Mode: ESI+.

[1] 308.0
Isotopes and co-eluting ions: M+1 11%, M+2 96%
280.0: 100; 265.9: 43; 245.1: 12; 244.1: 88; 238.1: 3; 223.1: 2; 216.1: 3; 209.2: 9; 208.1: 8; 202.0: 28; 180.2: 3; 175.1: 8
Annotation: Reads as inorganic or metal-containing ion. This scan alone may not settle the call. (p = 0.78). Retention 69 s. CE 35.

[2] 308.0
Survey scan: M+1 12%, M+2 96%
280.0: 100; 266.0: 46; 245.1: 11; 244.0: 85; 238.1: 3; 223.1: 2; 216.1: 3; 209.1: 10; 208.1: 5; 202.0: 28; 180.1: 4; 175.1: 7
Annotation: Reads as inorganic or metal-containing ion. This scan alone may not settle the call. (p = 0.78). Retention 72 s. CE 35.

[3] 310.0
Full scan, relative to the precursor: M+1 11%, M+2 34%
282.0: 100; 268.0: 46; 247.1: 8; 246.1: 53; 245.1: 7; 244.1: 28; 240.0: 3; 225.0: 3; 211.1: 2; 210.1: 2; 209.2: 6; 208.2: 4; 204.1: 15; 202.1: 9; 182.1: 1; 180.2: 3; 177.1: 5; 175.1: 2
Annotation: Reads as inorganic or metal-containing ion. This scan alone may not settle the call. (p = 0.78). Retention 51 s. CE 35.

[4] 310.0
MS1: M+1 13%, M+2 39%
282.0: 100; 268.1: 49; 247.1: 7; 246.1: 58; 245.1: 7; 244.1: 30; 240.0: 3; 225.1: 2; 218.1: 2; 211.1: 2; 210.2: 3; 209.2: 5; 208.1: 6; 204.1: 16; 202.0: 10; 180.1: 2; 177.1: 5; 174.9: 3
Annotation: Reads as inorganic or metal-containing ion. This scan alone may not settle the call. (p = 0.78). Retention 59 s. CE 35.

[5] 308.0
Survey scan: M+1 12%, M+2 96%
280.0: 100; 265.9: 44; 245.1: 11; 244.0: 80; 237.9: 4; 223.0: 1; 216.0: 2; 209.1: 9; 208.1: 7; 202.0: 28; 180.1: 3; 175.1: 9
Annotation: Reads as inorganic or metal-containing ion. This scan alone may not settle the call. (p = 0.78). Retention 62 s. CE 35.

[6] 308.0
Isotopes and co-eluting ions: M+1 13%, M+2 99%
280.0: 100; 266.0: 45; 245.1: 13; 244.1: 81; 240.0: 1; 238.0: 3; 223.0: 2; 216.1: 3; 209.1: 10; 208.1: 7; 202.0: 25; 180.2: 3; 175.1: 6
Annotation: Reads as inorganic or metal-containing ion. This scan alone may not settle the call. (p = 0.78). Retention 68 s. CE 35.

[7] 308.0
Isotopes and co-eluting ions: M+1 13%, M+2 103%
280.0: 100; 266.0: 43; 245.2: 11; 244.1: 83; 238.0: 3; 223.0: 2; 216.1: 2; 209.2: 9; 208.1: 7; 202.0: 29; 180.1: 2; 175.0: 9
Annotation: Reads as inorganic or metal-containing ion. This scan alone may not settle the call. (p = 0.78). Retention 56 s. CE 35.

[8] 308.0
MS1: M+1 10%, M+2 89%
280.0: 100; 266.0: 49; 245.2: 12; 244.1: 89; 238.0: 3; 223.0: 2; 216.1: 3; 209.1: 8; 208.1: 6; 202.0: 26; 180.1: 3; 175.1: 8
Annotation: Reads as inorganic or metal-containing ion. This scan alone may not settle the call. (p = 0.78). Retention 59 s. CE 35.

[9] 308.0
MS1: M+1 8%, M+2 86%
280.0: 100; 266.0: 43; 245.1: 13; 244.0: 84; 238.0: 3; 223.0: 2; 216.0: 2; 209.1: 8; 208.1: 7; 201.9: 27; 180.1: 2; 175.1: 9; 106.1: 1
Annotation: Reads as inorganic or metal-containing ion. This scan alone may not settle the call. (p = 0.78). Retention 55 s. CE 35.

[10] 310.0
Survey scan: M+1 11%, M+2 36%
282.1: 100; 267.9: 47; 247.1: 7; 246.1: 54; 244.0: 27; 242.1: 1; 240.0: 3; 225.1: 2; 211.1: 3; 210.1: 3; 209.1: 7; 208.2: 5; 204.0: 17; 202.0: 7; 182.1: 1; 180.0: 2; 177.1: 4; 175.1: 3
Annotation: Reads as inorganic or metal-containing ion. This scan alone may not settle the call. (p = 0.78). Retention 53 s. CE 35.

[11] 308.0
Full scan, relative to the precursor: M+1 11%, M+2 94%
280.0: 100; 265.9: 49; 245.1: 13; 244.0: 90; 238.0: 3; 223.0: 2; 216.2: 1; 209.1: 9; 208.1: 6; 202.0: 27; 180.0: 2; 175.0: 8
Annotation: Reads as inorganic or metal-containing ion. This scan alone may not settle the call. (p = 0.78). Retention 60 s. CE 35.

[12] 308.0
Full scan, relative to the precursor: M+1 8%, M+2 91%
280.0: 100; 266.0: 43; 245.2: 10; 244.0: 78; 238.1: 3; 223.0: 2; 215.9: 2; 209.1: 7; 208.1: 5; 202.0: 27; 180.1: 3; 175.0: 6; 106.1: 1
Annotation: Reads as inorganic or metal-containing ion. This scan alone may not settle the call. (p = 0.78). Retention 50 s. CE 35.

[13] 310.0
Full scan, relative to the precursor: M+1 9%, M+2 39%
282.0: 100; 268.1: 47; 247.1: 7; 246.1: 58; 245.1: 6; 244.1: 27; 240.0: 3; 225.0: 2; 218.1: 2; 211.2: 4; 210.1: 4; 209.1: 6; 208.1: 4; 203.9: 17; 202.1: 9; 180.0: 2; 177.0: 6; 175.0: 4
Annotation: Reads as inorganic or metal-containing ion. This scan alone may not settle the call. (p = 0.78). Retention 61 s. CE 35.

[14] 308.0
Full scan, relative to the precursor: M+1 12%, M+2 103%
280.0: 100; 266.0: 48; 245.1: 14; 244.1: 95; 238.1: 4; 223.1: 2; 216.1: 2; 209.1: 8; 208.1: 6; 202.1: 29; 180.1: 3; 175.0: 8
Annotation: Reads as inorganic or metal-containing ion. This scan alone may not settle the call. (p = 0.78). Retention 52 s. CE 35.

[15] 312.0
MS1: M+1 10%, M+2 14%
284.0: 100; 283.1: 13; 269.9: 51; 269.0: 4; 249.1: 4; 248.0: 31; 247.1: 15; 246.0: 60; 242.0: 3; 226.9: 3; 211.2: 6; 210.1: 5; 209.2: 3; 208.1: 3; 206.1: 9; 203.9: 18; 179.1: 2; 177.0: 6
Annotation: Reads as inorganic or metal-containing ion. This scan alone may not settle the call. (p = 0.78). Retention 71 s. CE 35.

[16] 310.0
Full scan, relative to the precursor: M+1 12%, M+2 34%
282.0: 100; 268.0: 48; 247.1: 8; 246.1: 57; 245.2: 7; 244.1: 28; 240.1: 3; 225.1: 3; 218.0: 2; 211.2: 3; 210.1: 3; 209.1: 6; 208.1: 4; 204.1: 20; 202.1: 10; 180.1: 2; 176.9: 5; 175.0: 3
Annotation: Reads as inorganic or metal-containing ion. This scan alone may not settle the call. (p = 0.78). Retention 55 s. CE 35.

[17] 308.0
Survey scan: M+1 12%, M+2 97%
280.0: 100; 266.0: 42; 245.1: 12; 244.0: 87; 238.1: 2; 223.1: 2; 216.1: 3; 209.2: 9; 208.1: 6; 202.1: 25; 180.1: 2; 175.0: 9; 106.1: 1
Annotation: Reads as inorganic or metal-containing ion. This scan alone may not settle the call. (p = 0.78). Retention 53 s. CE 35.

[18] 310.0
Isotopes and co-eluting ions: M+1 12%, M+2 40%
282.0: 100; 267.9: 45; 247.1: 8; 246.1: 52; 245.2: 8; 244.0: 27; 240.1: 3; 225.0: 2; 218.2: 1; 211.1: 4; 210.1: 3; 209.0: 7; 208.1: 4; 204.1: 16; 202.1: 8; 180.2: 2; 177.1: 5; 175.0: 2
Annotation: Reads as inorganic or metal-containing ion. This scan alone may not settle the call. (p = 0.78). Retention 72 s. CE 35.

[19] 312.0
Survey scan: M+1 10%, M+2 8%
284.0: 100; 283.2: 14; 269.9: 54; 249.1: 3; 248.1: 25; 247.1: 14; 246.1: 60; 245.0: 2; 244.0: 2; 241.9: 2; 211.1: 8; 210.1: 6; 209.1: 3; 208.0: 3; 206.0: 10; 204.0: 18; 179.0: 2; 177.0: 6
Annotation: Reads as inorganic or metal-containing ion. This scan alone may not settle the call. (p = 0.78). Retention 70 s. CE 35.

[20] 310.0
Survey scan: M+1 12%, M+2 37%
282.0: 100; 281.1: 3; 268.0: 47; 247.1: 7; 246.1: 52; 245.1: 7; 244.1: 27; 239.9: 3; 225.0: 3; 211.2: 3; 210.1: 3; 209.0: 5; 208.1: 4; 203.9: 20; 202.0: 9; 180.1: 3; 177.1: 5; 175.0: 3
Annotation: Reads as inorganic or metal-containing ion. This scan alone may not settle the call. (p = 0.78). Retention 58 s. CE 35.

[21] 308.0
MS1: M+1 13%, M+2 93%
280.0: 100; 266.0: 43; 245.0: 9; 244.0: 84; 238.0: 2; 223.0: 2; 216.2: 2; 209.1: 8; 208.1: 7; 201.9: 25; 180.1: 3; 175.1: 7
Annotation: Reads as inorganic or metal-containing ion. This scan alone may not settle the call. (p = 0.78). Retention 65 s. CE 35.

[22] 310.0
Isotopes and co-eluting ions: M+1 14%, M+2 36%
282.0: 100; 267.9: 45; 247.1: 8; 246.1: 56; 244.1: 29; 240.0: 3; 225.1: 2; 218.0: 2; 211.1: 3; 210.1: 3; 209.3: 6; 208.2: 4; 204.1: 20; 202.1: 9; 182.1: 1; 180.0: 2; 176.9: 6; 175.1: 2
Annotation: Reads as inorganic or metal-containing ion. This scan alone may not settle the call. (p = 0.78). Retention 56 s. CE 35.

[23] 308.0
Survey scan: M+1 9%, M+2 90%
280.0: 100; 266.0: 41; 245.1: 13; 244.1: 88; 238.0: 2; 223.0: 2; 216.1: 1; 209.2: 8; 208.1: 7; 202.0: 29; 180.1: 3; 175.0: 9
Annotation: Reads as metal adduct ion. (p = 0.55). Retention 58 s. CE 35.

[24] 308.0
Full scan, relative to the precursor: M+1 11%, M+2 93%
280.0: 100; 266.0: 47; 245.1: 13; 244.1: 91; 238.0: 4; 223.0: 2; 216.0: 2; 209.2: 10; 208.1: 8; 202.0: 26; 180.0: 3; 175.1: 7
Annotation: Reads as inorganic or metal-containing ion. This scan alone may not settle the call. (p = 0.78). Retention 66 s. CE 35.

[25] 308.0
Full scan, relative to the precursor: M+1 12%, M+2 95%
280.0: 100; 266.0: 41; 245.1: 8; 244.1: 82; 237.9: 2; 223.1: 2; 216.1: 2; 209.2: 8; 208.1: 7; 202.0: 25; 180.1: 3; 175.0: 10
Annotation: Reads as inorganic or metal-containing ion. This scan alone may not settle the call. (p = 0.78). Retention 70 s. CE 35.

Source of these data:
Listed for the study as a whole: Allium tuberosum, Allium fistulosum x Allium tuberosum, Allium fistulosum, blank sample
Instrument: LTQ-FT (Thermo Fisher Scientific)
Sample metadata: tissue: leaf; cultivar: Nakamidori; organism: Allium fistulosum x Allium tuberosum
Dataset: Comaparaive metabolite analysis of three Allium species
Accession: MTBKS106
